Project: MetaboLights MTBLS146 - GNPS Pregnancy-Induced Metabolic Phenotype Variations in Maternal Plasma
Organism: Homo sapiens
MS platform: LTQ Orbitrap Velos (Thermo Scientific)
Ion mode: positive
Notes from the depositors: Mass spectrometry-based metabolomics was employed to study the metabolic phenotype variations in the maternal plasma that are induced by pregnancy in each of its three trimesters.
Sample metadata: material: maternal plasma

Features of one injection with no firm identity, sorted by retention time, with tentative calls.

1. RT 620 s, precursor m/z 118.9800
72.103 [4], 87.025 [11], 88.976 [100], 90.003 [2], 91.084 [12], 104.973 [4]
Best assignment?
Likely inorganic or metal-containing ion. This scan alone may not settle the call.

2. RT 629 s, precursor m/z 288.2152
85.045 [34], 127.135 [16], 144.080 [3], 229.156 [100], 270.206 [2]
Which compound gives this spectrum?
Ion formula probably C15H30NO4+. This scan alone may not settle the call. Much of the strong signal is not assigned to this ion.

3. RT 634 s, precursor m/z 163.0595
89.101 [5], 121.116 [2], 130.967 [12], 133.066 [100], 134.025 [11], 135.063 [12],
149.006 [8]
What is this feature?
Ion formula probably C6H11O5+. This scan alone may not settle the call. Much of the strong signal is not assigned to this ion.

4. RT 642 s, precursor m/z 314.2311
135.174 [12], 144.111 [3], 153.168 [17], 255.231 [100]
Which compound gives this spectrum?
Ion formula probably C17H32NO4+. This scan alone may not settle the call.
Fragment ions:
  255.231: C16H31O2+ loss of CHNO2

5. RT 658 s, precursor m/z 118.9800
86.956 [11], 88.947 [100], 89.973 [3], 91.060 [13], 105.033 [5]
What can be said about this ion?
Likely inorganic or metal-containing ion. This scan alone may not settle the call.

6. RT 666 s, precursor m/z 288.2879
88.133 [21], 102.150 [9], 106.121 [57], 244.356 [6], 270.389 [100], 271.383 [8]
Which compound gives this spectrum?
Ion formula probably C17H38NO2+. This scan alone may not settle the call. Much of the strong signal is not assigned to this ion.

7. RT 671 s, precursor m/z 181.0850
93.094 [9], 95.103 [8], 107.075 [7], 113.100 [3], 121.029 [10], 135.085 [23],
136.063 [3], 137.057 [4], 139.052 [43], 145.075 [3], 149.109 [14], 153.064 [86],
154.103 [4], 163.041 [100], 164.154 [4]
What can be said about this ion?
Ion formula probably C10H13O3+. This scan alone may not settle the call. Much of the strong signal is not assigned to this ion.

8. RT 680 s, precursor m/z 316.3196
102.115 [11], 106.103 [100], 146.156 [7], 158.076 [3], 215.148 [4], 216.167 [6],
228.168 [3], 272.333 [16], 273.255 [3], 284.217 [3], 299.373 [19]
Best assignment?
Ion formula probably C19H42NO2+. This scan alone may not settle the call. Much of the strong signal is not assigned to this ion.

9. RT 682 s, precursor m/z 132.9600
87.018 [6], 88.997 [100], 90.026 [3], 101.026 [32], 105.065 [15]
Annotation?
Likely inorganic or metal-containing ion. This scan alone may not settle the call.

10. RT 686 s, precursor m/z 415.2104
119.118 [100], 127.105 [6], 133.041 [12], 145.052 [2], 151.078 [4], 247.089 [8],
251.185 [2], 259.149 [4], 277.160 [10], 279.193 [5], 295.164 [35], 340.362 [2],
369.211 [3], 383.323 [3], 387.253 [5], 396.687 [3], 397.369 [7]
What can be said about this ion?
Ion formula probably C22H32NaO6+. This scan alone may not settle the call. Much of the strong signal is not assigned to this ion.

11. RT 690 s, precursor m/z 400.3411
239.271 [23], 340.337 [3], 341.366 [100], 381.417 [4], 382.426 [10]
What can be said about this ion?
Ion formula probably C23H46NO4+. This scan alone may not settle the call. Much of the strong signal is not assigned to this ion.

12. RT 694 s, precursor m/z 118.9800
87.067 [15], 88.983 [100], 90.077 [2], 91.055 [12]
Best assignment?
Likely inorganic or metal-containing ion. This scan alone may not settle the call.

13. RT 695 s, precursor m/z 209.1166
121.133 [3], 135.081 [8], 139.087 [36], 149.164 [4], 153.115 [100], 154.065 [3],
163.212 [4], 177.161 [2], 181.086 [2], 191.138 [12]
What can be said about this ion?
Ion formula probably C12H17O3+. This scan alone may not settle the call. Much of the strong signal is not assigned to this ion.

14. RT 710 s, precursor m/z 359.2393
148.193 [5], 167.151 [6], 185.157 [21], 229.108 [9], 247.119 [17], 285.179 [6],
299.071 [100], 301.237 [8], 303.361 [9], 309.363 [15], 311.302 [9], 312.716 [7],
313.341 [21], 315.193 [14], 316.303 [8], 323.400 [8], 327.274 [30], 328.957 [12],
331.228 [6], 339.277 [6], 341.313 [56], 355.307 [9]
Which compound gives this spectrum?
Likely siloxane background ion. This scan alone may not settle the call.

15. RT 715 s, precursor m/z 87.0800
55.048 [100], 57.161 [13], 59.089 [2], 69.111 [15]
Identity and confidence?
Composition C5H11O+; not identified further. This scan alone may not settle the call. Much of the strong signal is not assigned to this ion.
